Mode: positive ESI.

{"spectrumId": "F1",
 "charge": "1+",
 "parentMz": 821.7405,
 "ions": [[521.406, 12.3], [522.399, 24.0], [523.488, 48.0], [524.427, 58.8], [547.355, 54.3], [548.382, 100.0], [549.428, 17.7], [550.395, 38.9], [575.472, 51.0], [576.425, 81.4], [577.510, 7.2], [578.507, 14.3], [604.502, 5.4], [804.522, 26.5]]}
Ion formula probably C51H98NO6+. What was isolated is the M+1 isotope of that ion. Retention 1347 s.

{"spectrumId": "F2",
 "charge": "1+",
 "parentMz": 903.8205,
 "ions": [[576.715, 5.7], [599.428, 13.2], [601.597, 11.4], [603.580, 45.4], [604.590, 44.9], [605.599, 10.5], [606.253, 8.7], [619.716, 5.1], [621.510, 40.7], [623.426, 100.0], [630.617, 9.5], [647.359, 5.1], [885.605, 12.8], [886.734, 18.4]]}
Ion formula probably C57H108NO6+. What was isolated is the M+1 isotope of that ion. Retention 1602 s.

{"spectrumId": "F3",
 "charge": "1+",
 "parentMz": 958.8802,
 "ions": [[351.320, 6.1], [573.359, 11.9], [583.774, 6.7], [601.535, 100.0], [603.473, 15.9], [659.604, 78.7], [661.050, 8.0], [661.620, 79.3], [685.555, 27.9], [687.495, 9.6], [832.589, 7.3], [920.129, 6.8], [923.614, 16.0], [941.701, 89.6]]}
Composition C61H116NO6+; not identified further. Retention 1595 s.

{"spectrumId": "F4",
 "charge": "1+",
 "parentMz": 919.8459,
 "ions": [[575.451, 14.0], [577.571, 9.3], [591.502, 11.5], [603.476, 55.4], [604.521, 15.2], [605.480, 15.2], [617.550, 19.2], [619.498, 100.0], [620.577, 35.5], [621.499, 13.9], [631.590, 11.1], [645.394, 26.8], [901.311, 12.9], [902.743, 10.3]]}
Ion formula probably C57H111N2O6+. Another ion of the same compound would help confirm this. Some main peaks are unassigned, so the spectrum may be mixed. Retention 1521 s.

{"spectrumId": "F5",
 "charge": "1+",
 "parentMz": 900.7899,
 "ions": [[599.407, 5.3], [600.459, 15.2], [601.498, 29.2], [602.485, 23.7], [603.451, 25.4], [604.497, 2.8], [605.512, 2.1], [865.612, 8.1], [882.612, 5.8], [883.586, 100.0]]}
Ion formula probably C57H104NO6+. What was isolated is the M+2 isotope of that ion. Retention 1317 s.

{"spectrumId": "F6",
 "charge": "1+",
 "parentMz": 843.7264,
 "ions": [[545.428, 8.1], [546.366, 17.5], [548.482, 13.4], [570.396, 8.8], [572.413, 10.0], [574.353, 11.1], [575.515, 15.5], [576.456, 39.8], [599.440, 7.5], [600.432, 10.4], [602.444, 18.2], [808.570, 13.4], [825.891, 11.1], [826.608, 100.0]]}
Ion formula probably C53H96NO6+. What was isolated is the M+1 isotope of that ion. Retention 1276 s.

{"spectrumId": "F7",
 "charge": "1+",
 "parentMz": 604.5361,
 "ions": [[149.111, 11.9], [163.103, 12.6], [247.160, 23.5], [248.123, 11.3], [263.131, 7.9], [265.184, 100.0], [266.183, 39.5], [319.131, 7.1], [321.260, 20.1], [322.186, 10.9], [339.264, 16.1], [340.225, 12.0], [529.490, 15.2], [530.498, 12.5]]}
Ion formula probably C39H71O4+. What was isolated is the M+1 isotope of that ion. Retention 1417 s.

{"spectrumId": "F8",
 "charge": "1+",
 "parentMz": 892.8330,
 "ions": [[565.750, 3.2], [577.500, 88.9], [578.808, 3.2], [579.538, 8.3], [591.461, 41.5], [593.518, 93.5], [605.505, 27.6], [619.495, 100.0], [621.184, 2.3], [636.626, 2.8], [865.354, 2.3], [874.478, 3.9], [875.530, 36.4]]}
Ion formula probably C56H110NO6+. Some main peaks are unassigned, so the spectrum may be mixed. Retention 1536 s.

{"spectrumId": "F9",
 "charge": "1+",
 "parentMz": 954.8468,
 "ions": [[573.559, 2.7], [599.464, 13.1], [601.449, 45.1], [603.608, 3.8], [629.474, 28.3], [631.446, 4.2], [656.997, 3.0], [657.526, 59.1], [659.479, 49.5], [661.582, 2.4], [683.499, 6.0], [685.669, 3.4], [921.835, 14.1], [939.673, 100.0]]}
Ion formula probably C61H112NO6+. Some main peaks are unassigned, so the spectrum may be mixed. Retention 1498 s.

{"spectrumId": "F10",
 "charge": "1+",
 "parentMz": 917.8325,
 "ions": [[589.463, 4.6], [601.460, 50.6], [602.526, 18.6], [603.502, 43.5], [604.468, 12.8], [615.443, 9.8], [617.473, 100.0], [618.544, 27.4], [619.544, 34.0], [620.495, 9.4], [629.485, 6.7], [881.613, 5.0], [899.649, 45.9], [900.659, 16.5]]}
Ion formula probably C58H110NO6+. What was isolated is the M+1 isotope of that ion. Retention 1495 s.

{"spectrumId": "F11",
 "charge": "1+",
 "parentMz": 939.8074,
 "ions": [[432.868, 9.9], [503.182, 4.1], [575.467, 100.0, "C36H63O5+"], [577.545, 4.5, "C40H69N2+"], [599.613, 24.8], [601.769, 13.0], [630.636, 5.0], [676.909, 6.3], [684.404, 9.8], [685.454, 17.2], [893.883, 20.3], [911.500, 14.3]]}
Ion formula probably C59H107N2O6+. Another ion of the same compound would help confirm this. Retention 1323 s.

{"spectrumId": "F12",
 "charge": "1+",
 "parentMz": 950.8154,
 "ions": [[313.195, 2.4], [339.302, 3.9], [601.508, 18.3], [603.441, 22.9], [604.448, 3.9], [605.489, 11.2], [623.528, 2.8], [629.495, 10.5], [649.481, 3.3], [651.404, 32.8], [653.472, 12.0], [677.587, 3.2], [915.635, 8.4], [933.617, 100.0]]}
Ion formula probably C61H108NO6+. Some main peaks are unassigned, so the spectrum may be mixed. Retention 1383 s.

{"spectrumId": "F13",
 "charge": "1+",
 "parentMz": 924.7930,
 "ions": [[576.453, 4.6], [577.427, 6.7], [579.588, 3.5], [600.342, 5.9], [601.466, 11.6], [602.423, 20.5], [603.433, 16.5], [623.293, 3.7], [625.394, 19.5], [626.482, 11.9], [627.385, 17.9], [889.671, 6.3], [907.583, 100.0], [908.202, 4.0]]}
Ion formula probably C59H106NO6+. A better scan would help confirm this. Some main peaks are unassigned, so the spectrum may be mixed. Retention 1304 s.

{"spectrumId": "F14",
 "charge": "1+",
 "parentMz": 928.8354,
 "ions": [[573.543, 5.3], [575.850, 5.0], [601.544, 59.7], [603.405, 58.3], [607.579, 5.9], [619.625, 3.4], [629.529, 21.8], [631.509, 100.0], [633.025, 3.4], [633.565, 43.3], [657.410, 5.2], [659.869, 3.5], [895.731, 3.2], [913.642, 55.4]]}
Ion formula probably C59H110NO6+. Some main peaks are unassigned, so the spectrum may be mixed. Retention 1531 s.

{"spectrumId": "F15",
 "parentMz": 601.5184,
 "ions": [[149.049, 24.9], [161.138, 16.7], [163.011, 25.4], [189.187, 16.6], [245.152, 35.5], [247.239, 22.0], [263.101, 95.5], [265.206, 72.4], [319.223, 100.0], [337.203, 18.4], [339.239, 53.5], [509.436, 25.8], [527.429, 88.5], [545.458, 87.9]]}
Ion formula probably C39H69O4+. Some main peaks are unassigned, so the spectrum may be mixed. Retention 1474 s.

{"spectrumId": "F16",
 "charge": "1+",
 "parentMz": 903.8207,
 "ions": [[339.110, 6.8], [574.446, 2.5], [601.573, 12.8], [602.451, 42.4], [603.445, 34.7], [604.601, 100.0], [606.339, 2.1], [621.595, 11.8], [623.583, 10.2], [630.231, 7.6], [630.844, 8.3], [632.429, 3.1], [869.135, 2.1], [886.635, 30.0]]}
Ion formula probably C57H108NO6+. What was isolated is the M+1 isotope of that ion. Retention 1488 s.

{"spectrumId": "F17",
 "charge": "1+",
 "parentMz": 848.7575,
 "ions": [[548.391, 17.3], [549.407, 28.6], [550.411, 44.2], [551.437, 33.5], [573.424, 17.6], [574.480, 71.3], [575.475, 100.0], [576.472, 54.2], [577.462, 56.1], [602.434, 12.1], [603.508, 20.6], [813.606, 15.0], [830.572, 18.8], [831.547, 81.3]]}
Ion formula probably C53H100NO6+. What was isolated is the M+2 isotope of that ion. Retention 1332 s.

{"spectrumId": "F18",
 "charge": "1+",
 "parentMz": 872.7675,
 "ions": [[337.140, 3.7], [525.592, 4.3], [529.321, 4.1], [573.599, 24.5, "C40H77O+"], [574.958, 3.5], [575.610, 38.4, "C40H79O+"], [577.596, 9.3, "C39H77O2+"], [599.566, 59.4, "C37H75O5+"], [601.514, 20.8, "C39H69O4+"], [731.503, 5.6], [773.322, 3.6], [804.581, 4.2], [826.329, 11.3], [855.764, 100.0]]}
Ion formula probably C55H102NO6+. Retention 1754 s.

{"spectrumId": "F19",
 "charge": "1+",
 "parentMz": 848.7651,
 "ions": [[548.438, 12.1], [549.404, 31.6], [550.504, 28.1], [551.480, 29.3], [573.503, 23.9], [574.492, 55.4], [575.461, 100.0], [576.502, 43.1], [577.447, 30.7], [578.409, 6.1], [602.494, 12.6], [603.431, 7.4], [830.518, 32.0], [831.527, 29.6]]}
Ion formula probably C53H102NO6+. Some main peaks are unassigned, so the spectrum may be mixed. Retention 1369 s.

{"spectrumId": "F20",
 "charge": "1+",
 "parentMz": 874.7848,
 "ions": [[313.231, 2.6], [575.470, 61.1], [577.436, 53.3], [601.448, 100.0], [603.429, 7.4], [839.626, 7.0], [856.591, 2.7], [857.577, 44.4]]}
Ion formula probably C55H104NO6+. Some main peaks are unassigned, so the spectrum may be mixed. Retention 1395 s.

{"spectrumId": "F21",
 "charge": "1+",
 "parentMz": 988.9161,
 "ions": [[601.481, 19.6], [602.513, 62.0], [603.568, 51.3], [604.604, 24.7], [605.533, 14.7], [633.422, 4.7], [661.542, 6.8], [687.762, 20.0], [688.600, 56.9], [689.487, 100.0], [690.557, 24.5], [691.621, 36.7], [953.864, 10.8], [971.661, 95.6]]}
Ion formula probably C63H122NO6+. A better scan would help confirm this. Some main peaks are unassigned, so the spectrum may be mixed. Retention 1606 s.

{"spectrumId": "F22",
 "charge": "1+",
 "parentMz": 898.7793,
 "ions": [[255.138, 9.4, "C17H19O2+"], [555.683, 8.2], [572.364, 5.0], [596.598, 11.5, "C38H78NO3+"], [597.671, 11.2], [599.489, 100.0], [600.604, 10.9, "C41H78NO+"], [601.562, 75.1], [603.249, 19.9], [616.318, 9.5], [793.129, 11.7], [829.928, 15.6], [881.002, 29.5], [881.648, 89.2]]}
Ion formula probably C57H104NO6+. A better scan would help confirm this. Retention 1736 s.

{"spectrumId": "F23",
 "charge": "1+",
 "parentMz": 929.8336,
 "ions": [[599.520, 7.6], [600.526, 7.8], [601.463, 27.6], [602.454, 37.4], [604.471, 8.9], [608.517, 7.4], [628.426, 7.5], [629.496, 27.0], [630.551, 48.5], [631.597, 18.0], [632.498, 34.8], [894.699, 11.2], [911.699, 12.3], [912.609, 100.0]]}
Ion formula probably C59H110NO6+. What was isolated is the M+1 isotope of that ion. Retention 1482 s.

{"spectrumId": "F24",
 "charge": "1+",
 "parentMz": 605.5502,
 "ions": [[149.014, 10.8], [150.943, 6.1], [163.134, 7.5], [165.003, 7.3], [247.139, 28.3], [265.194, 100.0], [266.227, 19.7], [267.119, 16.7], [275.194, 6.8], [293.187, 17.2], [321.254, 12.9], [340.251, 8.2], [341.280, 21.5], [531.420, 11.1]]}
Ion formula probably C39H73O4+. Retention 1509 s.

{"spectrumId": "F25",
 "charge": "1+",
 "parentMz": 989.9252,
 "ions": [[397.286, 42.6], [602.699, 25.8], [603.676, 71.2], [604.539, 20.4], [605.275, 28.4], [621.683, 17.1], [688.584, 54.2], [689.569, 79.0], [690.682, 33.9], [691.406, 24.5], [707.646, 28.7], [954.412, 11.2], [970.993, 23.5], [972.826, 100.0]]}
Ion formula probably C63H122NO6+. What was isolated is the M+1 isotope of that ion. Retention 1637 s.

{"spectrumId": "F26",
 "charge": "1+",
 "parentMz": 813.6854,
 "ions": [[184.113, 100.0, "C13H14N+"], [599.636, 5.4], [752.636, 4.9, "C45H87NO5P+ loss of C2H7NO"], [766.594, 10.5], [770.364, 7.9], [795.586, 13.2], [804.459, 31.1]]}
Tentatively the lipid SM 42:2;O2 (C47H93N2O6P, [M+H]+). Retention 1705 s.

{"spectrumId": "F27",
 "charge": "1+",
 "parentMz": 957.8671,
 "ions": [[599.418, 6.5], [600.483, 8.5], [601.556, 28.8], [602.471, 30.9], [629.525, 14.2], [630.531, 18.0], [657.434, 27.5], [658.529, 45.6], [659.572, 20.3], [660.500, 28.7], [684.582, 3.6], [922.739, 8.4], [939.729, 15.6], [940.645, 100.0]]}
Ion formula probably C61H114NO6+. What was isolated is the M+1 isotope of that ion. Retention 1503 s.

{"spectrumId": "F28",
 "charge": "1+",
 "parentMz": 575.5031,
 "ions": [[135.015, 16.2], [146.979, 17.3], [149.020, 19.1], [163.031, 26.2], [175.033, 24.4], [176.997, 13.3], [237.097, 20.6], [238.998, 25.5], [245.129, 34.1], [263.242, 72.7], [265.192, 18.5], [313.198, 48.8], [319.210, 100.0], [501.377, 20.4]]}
Ion formula probably C37H67O4+. Some main peaks are unassigned, so the spectrum may be mixed. Retention 1328 s.

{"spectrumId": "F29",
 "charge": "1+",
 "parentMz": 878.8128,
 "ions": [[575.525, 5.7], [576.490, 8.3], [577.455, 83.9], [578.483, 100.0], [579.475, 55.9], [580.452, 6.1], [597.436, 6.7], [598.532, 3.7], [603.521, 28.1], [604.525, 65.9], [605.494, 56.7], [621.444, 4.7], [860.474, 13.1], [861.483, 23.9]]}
Ion formula probably C55H108NO6+. Some main peaks are unassigned, so the spectrum may be mixed. Retention 1582 s.

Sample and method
Organism: Mus musculus
Mass spectrometer: LTQ-FT Thermo Scientific
Treatment: fasted, normal chow diet
Genotype: wild type
Method: TG positive mode LC-MS, LTQ ion trap
Material: hepatocyte lipid droplets
Dataset: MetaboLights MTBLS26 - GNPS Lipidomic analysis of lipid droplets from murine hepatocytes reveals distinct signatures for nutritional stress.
Keywords: murine
